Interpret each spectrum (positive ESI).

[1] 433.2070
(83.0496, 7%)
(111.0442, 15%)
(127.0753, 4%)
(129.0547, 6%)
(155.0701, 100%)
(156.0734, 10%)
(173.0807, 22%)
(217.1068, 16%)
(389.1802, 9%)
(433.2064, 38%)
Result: Tentatively 1,4,7,14,17,20-hexaoxacyclohexacosane-8,13,21,26-tetrone, O=C1CCCCC(=O)OCCOCCOC(=O)CCCCC(=O)OCCOCCO1 (C20H32O10, [M+H]+). Class: Carboxylic acids and derivatives. (p = 0.67). RT 212 s.
Ranked candidates for C20H32O10 [M+H]+: 1,4,7,14,17,20-hexaoxacyclohexacosane-8,13,21,26-tetrone, O=C1CCCCC(=O)OCCOCCOC(=O)CCCCC(=O)OCCOCCO1 0.67; not listed 0.33
Peak formulas, by exact mass: 83.0496: C5H7O+; 111.0442: C6H7O2+; 127.0753: C7H11O2+; 129.0547: C6H9O3+; 155.0701: C8H11O3+; 173.0807: C8H13O4+; 217.1068: C10H17O5+; 389.1802: C18H29O9+; 433.2064: C20H33O10+ (precursor)

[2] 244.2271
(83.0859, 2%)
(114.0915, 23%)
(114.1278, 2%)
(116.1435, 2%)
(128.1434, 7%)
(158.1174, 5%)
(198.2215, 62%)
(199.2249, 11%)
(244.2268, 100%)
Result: Ion C14H30NO2+, likely [M+H]+ of C14H29NO2; structure open. A better scan would help confirm this. (p = 0.89). RT 207 s.
Peak formulas, by exact mass: 114.0915: C6H12NO+; 128.1434: C8H18N+; 158.1174: C8H16NO2+; 198.2215: C13H28N+; 244.2268: C14H30NO2+ (precursor)

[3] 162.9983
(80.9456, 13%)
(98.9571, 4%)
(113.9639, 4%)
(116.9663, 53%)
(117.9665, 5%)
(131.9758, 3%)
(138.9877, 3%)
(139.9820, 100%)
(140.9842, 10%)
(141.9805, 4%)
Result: Reads as inorganic or metal-containing ion. (p = 0.80). RT 207 s.

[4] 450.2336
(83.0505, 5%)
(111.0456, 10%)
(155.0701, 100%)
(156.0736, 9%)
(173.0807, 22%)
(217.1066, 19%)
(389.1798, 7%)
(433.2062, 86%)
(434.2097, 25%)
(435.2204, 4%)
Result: [M+NH4]+ of C20H32O10, probably 1,4,7,14,17,20-hexaoxacyclohexacosane-8,13,21,26-tetrone, O=C1CCCCC(=O)OCCOCCOC(=O)CCCCC(=O)OCCOCCO1. (p = 0.74). RT 212 s.
Ranked candidates for C20H32O10 [M+NH4]+: 1,4,7,14,17,20-hexaoxacyclohexacosane-8,13,21,26-tetrone, O=C1CCCCC(=O)OCCOCCOC(=O)CCCCC(=O)OCCOCCO1 0.74; not listed 0.26
Peak formulas, by exact mass: 83.0505: C5H7O+; 111.0456: C6H7O2+; 155.0701: C8H11O3+; 173.0807: C8H13O4+; 217.1066: C10H17O5+; 389.1798: C18H29O9+; 433.2062: C20H33O10+

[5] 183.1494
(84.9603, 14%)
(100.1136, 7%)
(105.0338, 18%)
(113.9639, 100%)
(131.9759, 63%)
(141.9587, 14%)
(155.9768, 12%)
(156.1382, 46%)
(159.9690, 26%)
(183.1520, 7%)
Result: Ion formula probably C10H19N2O+. The call may need more than this one scan. Much of the strong signal is not assigned to this ion. RT 214 s.

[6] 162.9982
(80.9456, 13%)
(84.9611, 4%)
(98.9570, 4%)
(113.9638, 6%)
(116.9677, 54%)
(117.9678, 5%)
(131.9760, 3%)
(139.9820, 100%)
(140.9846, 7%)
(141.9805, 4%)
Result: Reads as inorganic or metal-containing ion. (p = 0.80). RT 220 s.

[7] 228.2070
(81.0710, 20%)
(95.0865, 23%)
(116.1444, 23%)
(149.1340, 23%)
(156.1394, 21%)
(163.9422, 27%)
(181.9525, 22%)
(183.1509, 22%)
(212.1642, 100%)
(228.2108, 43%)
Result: Ion formula probably C12H26N3O+. The call may need more than this one scan. (p = 0.70). RT 220 s.
Peak formulas, by exact mass: 81.0710: C6H9+; 95.0865: C7H11+; 116.1444: C7H18N+; 149.1340: C11H17+; 156.1394: C9H18NO+; 183.1509: C10H19N2O+; 228.2108: C12H26N3O+ (precursor)

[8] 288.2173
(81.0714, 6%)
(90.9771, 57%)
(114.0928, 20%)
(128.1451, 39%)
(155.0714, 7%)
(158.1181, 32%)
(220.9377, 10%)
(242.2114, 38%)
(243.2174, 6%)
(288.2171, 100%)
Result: Composition C15H30NO4+; not identified further. Class: Carboxylic acids and derivatives. A better scan would help confirm this. (p = 0.98). RT 210 s.
Peak formulas, by exact mass: 81.0714: C6H9+; 114.0928: C6H12NO+; 128.1451: C8H18N+; 155.0714: C8H11O3+; 158.1181: C8H16NO2+; 242.2114: C14H28NO2+; 288.2171: C15H30NO4+ (precursor)

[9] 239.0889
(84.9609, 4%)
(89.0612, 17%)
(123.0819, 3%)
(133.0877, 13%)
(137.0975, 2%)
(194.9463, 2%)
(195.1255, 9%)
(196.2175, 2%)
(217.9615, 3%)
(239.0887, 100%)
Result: Tentatively Lactone G (AA-DEG), O=C1CCCCC(=O)OCCOCCO1 (C10H16O5, [M+Na]+). This ion alone may not settle the call. (p = 0.58). RT 220 s.
Peak formulas, by exact mass: 89.0612: C4H9O2+; 123.0819: C8H11O+; 133.0877: C6H13O3+; 137.0975: C9H13O+; 239.0887: C10H16NaO5+ (precursor)

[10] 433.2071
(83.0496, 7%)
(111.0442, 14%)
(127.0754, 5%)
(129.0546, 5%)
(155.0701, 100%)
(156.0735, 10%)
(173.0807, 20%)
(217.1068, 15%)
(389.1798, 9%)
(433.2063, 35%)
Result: Tentatively 1,4,7,14,17,20-hexaoxacyclohexacosane-8,13,21,26-tetrone, O=C1CCCCC(=O)OCCOCCOC(=O)CCCCC(=O)OCCOCCO1 (C20H32O10, [M+H]+). Class: Carboxylic acids and derivatives. (p = 0.67). RT 218 s.
Ranked candidates for C20H32O10 [M+H]+: 1,4,7,14,17,20-hexaoxacyclohexacosane-8,13,21,26-tetrone, O=C1CCCCC(=O)OCCOCCOC(=O)CCCCC(=O)OCCOCCO1 0.67; not listed 0.33
Peak formulas, by exact mass: 83.0496: C5H7O+; 111.0442: C6H7O2+; 127.0754: C7H11O2+; 129.0546: C6H9O3+; 155.0701: C8H11O3+; 173.0807: C8H13O4+; 217.1068: C10H17O5+; 389.1798: C18H29O9+; 433.2063: C20H33O10+ (precursor)

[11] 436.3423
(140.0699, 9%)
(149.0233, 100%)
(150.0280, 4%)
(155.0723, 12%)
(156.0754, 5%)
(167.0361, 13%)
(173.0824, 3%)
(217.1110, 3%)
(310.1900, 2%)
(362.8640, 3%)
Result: Ion C26H46NO4+, likely [M+NH4]+ of C26H42O4; structure open. A better scan would help confirm this. (p = 0.78). RT 210 s.
Ranked candidates for C26H42O4 [M+NH4]+: Dinonyl phthalate, CCCCCCCCCOC(=O)c1ccccc1C(=O)OCCCCCCCCC 0.07; dinonan-2-yl benzene-1,3-dicarboxylate, CCCCCCCC(C)OC(=O)c1cccc(C(=O)OC(C)CCCCCCC)c1 0.03; not listed 0.90
Peak formulas, by exact mass: 149.0233: C8H5O3+; 155.0723: C8H11O3+; 167.0361: C8H7O4+

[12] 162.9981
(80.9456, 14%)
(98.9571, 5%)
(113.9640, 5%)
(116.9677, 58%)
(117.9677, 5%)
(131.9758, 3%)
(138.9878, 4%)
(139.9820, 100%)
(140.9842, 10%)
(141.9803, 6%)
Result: Reads as inorganic or metal-containing ion. (p = 0.80). RT 213 s.

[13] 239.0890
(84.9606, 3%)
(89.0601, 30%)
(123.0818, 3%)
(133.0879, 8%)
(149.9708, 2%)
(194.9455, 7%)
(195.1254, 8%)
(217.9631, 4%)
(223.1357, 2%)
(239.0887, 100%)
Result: Tentatively Lactone G (AA-DEG), O=C1CCCCC(=O)OCCOCCO1 (C10H16O5, [M+Na]+). This ion alone may not settle the call. (p = 0.58). RT 215 s.
Peak formulas, by exact mass: 89.0601: C4H9O2+; 123.0818: C8H11O+; 133.0879: C6H13O3+; 239.0887: C10H16NaO5+ (precursor)

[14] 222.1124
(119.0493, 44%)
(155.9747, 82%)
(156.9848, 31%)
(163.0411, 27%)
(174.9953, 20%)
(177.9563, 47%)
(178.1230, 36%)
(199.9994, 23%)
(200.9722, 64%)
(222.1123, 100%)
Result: Composition C12H16NO3+; not identified further. Much of the strong signal is not assigned to this ion. RT 211 s.

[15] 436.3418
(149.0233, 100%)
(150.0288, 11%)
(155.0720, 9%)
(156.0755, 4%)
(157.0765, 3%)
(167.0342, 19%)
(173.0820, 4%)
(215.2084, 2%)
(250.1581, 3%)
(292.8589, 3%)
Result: Ion C26H46NO4+, likely [M+NH4]+ of C26H42O4; structure open. A better scan would help confirm this. (p = 0.76). RT 216 s.
Ranked candidates for C26H42O4 [M+NH4]+: Dinonyl phthalate, CCCCCCCCCOC(=O)c1ccccc1C(=O)OCCCCCCCCC 0.07; dinonan-2-yl benzene-1,3-dicarboxylate, CCCCCCCC(C)OC(=O)c1cccc(C(=O)OC(C)CCCCCCC)c1 0.03; not listed 0.90
Peak formulas, by exact mass: 149.0233: C8H5O3+; 155.0720: C8H11O3+; 167.0342: C8H7O4+

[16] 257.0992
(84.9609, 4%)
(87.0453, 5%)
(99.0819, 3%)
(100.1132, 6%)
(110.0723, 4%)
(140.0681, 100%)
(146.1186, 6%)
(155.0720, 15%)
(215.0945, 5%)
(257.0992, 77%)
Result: Composition C10H18NaO6+; not identified further. This ion alone may not settle the call. RT 216 s.

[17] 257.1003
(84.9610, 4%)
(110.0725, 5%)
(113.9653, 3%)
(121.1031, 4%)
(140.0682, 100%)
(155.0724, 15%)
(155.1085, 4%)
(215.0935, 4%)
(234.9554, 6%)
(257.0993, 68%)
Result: Ion formula probably C10H18NaO6+. This ion alone may not settle the call. RT 208 s.

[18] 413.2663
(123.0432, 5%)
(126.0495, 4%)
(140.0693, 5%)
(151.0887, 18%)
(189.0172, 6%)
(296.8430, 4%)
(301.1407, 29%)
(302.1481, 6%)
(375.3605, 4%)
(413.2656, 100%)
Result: Tentatively Dioctyl Phthalate, CCCCCCCCOC(=O)c1ccccc1C(=O)OCCCCCCCC or a related isomer (C24H38O4, [M+Na]+). (p = 0.60). RT 211 s.
Ranked candidates for C24H38O4 [M+Na]+: Dioctyl Phthalate, CCCCCCCCOC(=O)c1ccccc1C(=O)OCCCCCCCC 0.39; Diisooctyl phthalate, CC(C)CCCCCOC(=O)c1ccccc1C(=O)OCCCCCC(C)C 0.07; not listed 0.54
Peak formulas, by exact mass: 189.0172: C8H6NaO4+; 301.1407: C16H22NaO4+; 413.2656: C24H38NaO4+ (precursor)

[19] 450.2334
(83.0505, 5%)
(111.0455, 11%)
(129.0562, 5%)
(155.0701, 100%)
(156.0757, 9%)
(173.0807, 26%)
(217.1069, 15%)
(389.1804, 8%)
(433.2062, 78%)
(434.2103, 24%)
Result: [M+NH4]+ of C20H32O10, probably 1,4,7,14,17,20-hexaoxacyclohexacosane-8,13,21,26-tetrone, O=C1CCCCC(=O)OCCOCCOC(=O)CCCCC(=O)OCCOCCO1. (p = 0.74). RT 217 s.
Ranked candidates for C20H32O10 [M+NH4]+: 1,4,7,14,17,20-hexaoxacyclohexacosane-8,13,21,26-tetrone, O=C1CCCCC(=O)OCCOCCOC(=O)CCCCC(=O)OCCOCCO1 0.74; not listed 0.26
Peak formulas, by exact mass: 83.0505: C5H7O+; 111.0455: C6H7O2+; 129.0562: C6H9O3+; 155.0701: C8H11O3+; 173.0807: C8H13O4+; 217.1069: C10H17O5+; 389.1804: C18H29O9+; 433.2062: C20H33O10+

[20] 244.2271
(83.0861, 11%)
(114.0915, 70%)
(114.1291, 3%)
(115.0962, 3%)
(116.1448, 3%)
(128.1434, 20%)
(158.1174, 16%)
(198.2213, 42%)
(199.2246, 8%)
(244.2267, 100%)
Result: Ion C14H30NO2+, likely [M+H]+ of C14H29NO2; structure open. A better scan would help confirm this. (p = 0.92). RT 218 s.
Peak formulas, by exact mass: 83.0861: C6H11+; 114.0915: C6H12NO+; 114.1291: C7H16N+; 128.1434: C8H18N+; 158.1174: C8H16NO2+; 198.2213: C13H28N+; 244.2267: C14H30NO2+ (precursor)

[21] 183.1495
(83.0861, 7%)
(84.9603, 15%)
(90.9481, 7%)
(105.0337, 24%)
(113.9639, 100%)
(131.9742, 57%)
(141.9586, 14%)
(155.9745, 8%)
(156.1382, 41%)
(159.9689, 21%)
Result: Ion formula probably C10H19N2O+. The call may need more than this one scan. Much of the strong signal is not assigned to this ion. RT 221 s.

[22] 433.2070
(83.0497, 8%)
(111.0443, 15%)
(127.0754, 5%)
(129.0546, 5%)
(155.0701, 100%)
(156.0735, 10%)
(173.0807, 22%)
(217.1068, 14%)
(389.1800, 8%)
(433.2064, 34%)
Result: Tentatively 1,4,7,14,17,20-hexaoxacyclohexacosane-8,13,21,26-tetrone, O=C1CCCCC(=O)OCCOCCOC(=O)CCCCC(=O)OCCOCCO1 (C20H32O10, [M+H]+). Class: Carboxylic acids and derivatives. (p = 0.67). RT 207 s.
Ranked candidates for C20H32O10 [M+H]+: 1,4,7,14,17,20-hexaoxacyclohexacosane-8,13,21,26-tetrone, O=C1CCCCC(=O)OCCOCCOC(=O)CCCCC(=O)OCCOCCO1 0.67; not listed 0.33
Peak formulas, by exact mass: 83.0497: C5H7O+; 111.0443: C6H7O2+; 127.0754: C7H11O2+; 129.0546: C6H9O3+; 155.0701: C8H11O3+; 173.0807: C8H13O4+; 217.1068: C10H17O5+; 389.1800: C18H29O9+; 433.2064: C20H33O10+ (precursor)

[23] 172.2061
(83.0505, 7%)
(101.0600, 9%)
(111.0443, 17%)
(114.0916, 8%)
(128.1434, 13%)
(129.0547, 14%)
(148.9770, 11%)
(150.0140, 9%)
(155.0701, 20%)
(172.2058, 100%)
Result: Ion formula probably C11H26N+. The call may need more than this one scan. RT 210 s.

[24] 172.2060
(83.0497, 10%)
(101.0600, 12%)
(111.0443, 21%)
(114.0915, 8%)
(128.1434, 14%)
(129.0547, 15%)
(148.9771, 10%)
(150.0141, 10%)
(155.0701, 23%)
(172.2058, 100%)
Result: Ion formula probably C11H26N+. The call may need more than this one scan. RT 217 s.

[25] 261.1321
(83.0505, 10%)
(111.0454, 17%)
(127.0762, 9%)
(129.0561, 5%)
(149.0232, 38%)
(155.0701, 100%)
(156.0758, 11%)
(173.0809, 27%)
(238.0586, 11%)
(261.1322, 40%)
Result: Reads as magnesium adduct ion (MgC12H19N3O2+). (p = 0.65). RT 207 s.

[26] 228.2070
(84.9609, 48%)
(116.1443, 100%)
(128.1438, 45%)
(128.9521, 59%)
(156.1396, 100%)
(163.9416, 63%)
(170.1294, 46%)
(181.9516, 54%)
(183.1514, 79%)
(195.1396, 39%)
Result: Ion formula probably C12H26N3O+. The call may need more than this one scan. RT 215 s.

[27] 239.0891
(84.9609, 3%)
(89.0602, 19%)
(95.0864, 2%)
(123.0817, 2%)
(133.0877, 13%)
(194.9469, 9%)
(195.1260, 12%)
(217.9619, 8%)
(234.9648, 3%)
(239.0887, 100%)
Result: Fragments with one fitting formula: 95.0864 C7H11+, 89.0602 C4H9O2+. Commonly read as 89.0602 (polyethylene glycol unit), though other structures fit. RT 209 s.

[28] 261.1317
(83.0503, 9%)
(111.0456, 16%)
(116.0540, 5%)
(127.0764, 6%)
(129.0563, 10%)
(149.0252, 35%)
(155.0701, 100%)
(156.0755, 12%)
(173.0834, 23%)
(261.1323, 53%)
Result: Reads as magnesium adduct ion (MgC12H19N3O2+). (p = 0.65). RT 213 s.

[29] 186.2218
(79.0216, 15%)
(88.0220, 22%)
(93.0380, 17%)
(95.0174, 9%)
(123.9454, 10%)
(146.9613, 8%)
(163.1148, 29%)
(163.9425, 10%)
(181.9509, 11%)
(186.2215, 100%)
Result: Ion formula probably C12H28N+. Possibly formed in the source. RT 208 s.

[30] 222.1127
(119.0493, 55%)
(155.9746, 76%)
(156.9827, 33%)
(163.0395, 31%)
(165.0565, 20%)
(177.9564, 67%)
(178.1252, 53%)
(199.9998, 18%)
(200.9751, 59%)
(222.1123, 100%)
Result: Composition C12H16NO3+; not identified further. RT 220 s.

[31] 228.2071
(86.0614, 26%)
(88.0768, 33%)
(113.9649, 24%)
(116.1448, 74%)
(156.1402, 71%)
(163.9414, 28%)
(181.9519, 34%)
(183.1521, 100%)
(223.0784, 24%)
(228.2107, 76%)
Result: Ion formula probably C12H26N3O+. The call may need more than this one scan. RT 209 s.

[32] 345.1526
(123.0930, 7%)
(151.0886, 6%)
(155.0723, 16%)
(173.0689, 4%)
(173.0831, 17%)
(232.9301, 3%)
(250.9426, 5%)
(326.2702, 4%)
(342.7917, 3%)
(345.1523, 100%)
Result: Fragments with one fitting formula: 123.0930 C7H11N2+. RT 209 s.

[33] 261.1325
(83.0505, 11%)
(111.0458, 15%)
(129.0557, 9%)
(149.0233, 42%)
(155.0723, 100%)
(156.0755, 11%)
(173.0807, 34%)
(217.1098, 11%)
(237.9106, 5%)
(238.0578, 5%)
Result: Reads as magnesium adduct ion (MgC12H19N3O2+). (p = 0.65). RT 219 s.

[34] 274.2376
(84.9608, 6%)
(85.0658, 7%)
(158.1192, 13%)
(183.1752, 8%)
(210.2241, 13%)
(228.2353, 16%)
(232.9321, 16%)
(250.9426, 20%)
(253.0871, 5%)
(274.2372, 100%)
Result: Ion C15H32NO3+, likely [M+H]+ of C15H31NO3; structure open. (p = 0.82). RT 219 s.
Ranked candidates for C15H31NO3 [M+H]+: 2-(dodecylamino)-3-hydroxypropanoic acid, CCCCCCCCCCCCNC(CO)C(=O)O 0.07; CCCCCCCCCCCNC(C(=O)O)C(C)O 0.06; not listed 0.87
Peak formulas, by exact mass: 85.0658: C5H9O+; 158.1192: C8H16NO2+; 183.1752: C12H23O+; 210.2241: C14H28N+; 228.2353: C14H30NO+; 274.2372: C15H32NO3+ (precursor)

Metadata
Organism or sample type: Homo sapiens
Instrument: Q Exactive
Study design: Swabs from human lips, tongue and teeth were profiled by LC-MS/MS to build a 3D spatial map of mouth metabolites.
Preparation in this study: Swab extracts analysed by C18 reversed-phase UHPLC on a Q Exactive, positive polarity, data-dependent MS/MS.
Method: C18 RP-UHPLC, Q Exactive, positive mode
Material: mouth swab
Data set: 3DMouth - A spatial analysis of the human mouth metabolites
Tags: Human, Swab, Mouth, Teeth
